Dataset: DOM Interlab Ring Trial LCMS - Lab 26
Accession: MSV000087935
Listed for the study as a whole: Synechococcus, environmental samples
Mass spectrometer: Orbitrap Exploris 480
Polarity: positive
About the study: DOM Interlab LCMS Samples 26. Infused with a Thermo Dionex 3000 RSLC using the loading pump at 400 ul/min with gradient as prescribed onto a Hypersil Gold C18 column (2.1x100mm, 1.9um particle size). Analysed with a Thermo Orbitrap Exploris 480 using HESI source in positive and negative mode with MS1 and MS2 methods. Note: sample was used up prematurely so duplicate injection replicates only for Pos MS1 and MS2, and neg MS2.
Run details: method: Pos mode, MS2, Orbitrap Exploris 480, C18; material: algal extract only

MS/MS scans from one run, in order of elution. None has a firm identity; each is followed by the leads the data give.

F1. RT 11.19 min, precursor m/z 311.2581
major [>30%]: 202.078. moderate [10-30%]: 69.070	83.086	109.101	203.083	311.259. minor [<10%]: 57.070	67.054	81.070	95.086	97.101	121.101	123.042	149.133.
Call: The ion is C19H35O3+.

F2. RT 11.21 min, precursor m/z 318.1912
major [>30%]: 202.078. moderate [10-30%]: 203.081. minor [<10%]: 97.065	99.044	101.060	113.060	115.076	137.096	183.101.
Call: Ion formula probably C15H28NO6+. This spectrum alone may not be enough to confirm it. Much of the strong signal is not assigned to this ion.

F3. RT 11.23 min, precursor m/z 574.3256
major [>30%]: 202.078	313.274 [C19H37O3+]	331.285 [C19H39O4+]. moderate [10-30%]: 71.086 [C5H11+]	95.085 [C7H11+]	239.237 [C16H31O+]. minor [<10%]: 81.070 [C6H9+]	83.085 [C6H11+]	85.101 [C6H13+]	97.101	109.101 [C8H13+]	123.117	203.080	257.247 [C16H33O2+].
Call: Tentatively the lipid SQMG 16:0 (C25H48O11S, [M+NH4]+). (p = 0.54)

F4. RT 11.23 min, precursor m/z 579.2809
major [>30%]: 353.266 [C19H38NaO4+]	579.280 [precursor]. moderate [10-30%]: 202.078. minor [<10%]: 115.037	149.021	203.081	212.983	230.993	249.004 [C6H10NaO7S+]	341.051	395.277	481.314	561.270.
Call: Tentatively the lipid SQMG 16:0 (C25H48O11S, [M+Na]+). (p = 0.64)

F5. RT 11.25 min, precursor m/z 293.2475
major [>30%]: 202.078	293.247 [precursor]. moderate [10-30%]: 67.054 [C5H7+]	81.070 [C6H9+]	95.085 [C7H11+ loss of C12H22O2]	107.086 [C8H11+ loss of C11H22O2]	109.101 [C8H13+ loss of C11H20O2]	121.101 [C9H13+ loss of C10H20O2]	149.096 [C10H13O+ loss of C9H20O]	203.082	243.210 [C18H27+ loss of CH6O2]	261.221 [C18H29O+ loss of CH4O]. minor [<10%]: 93.070 [C7H9+]	135.117 [C10H15+ loss of C9H18O2].
Call: Ion C19H33O2+, likely [M+H]+ of C19H32O2; structure open. Likely class: Fatty Acyls. (p = 0.83)

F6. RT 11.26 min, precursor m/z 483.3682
major [>30%]: 83.086 [C6H11+]	202.078	483.368 [precursor]. moderate [10-30%]: 71.086 [C5H11+]	95.085 [C7H11+]	111.080 [C7H11O+]	139.075 [C8H11O2+]	157.086 [C8H13O3+]	189.112 [C9H17O4+]	203.084. minor [<10%]: 57.070 [C4H9+]	69.070 [C5H9+]	85.101 [C6H13+]	97.101 [C7H13+].
Call: Ion formula probably C28H51O6+. Another ion of the same compound would help confirm this. (p = 0.89)

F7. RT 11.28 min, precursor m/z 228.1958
major [>30%]: 95.086 [C7H11+ loss of C6H15NO2]	109.101 [C8H13+ loss of C5H13NO2]	175.148 [C13H19+ loss of 2 H2O + NH3]	193.159 [C13H21O+ loss of H2O + NH3]	202.078. moderate [10-30%]: 81.070 [C6H9+ loss of C7H17NO2]	83.086 [C6H11+ loss of C7H15NO2]	97.101 [C7H13+ loss of C6H13NO2]	133.101 [C10H13+ loss of C3H13NO2]	203.083	211.169 [C13H23O2+ loss of NH3]	228.196 [precursor]. minor [<10%]: 67.054 [C5H7+ loss of C8H19NO2]	69.070 [C5H9+ loss of C8H17NO2].
Call: The ion is C13H26NO2+. (p = 1.00)

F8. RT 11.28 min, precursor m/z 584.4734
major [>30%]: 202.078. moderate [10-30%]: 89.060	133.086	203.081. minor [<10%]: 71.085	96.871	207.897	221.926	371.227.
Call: Ion C30H66NO9+, likely [M+NH4]+ of C30H62O9; structure open.

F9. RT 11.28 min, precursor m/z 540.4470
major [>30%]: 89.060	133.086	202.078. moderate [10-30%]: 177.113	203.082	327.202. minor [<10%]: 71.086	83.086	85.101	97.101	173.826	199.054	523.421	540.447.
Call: Ion C28H62NO8+, likely [M+NH4]+ of C28H58O8; structure open.

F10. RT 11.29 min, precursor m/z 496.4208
major [>30%]: 89.060	133.086	202.078	283.175 [C12H27O7+]. moderate [10-30%]: 177.112	203.081	479.395 [C26H55O7+ loss of NH3]. minor [<10%]: 57.070 [C4H9+]	71.086 [C5H11+]	85.101 [C6H13+]	109.101	152.152	195.123	285.279.
Call: Ion C26H58NO7+, likely [M+NH4]+ of C26H54O7; structure open. (p = 0.92).
Candidates for C26H54O7 [M+NH4]+, with the chance of each: 3,6,9,12,15,18-Hexaoxadotriacontan-1-ol, CCCCCCCCCCCCCCOCCOCCOCCOCCOCCOCCO, p=0.48; something else, p=0.52

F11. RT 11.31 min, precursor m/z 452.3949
major [>30%]: 89.060	133.086	202.078	239.149 [C10H23O6+]. moderate [10-30%]: 71.086 [C5H11+]	203.082	435.369. minor [<10%]: 57.070 [C4H9+]	85.037	85.101	97.065 [C6H9O+]	97.101	163.133 [C8H19O3+]	177.112.
Call: Ion formula probably C24H54NO6+. (p = 0.79)

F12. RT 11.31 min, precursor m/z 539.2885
major [>30%]: 202.078	539.285 [precursor]. moderate [10-30%]: 203.084	239.236 [C16H31O+]	313.274 [C19H37O3+]. minor [<10%]: 71.086 [C5H11+]	73.028 [C3H5O2+]	83.086 [C6H11+]	95.085 [C7H11+]	109.028 [C6H5O2+]	109.101 [C8H13+]	111.044 [C6H7O2+]	127.039 [C6H7O3+]	191.001 [C6H7O5S+].
Call: Ion formula probably C25H47O10S+. Another ion of the same compound would help confirm this. (p = 0.68)

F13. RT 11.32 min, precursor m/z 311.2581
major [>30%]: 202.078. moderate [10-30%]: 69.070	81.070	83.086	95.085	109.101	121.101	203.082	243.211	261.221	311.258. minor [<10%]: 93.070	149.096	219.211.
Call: The ion is C19H35O3+.

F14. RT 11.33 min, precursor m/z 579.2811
major [>30%]: 202.078	353.266 [C19H38NaO4+]	579.281 [precursor]. minor [<10%]: 62.925	110.996	115.036	149.021	190.031	203.081	230.994 [C6H8NaO6S+]	249.004 [C6H10NaO7S+]	267.121	341.052	561.273.
Call: Tentatively the lipid SQMG 16:0 (C25H48O11S, [M+Na]+). (p = 0.64)

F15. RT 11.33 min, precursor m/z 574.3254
major [>30%]: 202.078	313.274 [C19H37O3+]. moderate [10-30%]: 203.081	239.237 [C16H31O+]	331.284 [C19H39O4+]. minor [<10%]: 83.085	95.086 [C7H11+]	97.101	99.044	109.101 [C8H13+]	255.076	257.247	445.693	539.393.
Call: Tentatively the lipid SQMG 16:0 (C25H48O11S, [M+NH4]+). (p = 0.53)
